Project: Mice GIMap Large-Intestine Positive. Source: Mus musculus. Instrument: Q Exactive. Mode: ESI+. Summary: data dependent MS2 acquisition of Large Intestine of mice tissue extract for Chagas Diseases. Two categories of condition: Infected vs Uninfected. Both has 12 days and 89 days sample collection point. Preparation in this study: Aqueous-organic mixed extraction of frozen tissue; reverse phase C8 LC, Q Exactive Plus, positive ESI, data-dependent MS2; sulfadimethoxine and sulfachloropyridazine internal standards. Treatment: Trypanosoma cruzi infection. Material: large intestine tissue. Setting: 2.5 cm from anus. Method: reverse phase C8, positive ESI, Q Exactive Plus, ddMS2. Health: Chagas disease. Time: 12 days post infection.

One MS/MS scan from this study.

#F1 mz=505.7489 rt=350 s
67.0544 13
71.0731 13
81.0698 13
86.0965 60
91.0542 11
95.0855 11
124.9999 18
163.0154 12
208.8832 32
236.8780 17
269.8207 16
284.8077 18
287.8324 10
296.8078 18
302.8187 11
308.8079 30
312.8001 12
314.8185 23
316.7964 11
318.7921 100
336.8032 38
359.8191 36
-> Likely inorganic or metal-containing ion.
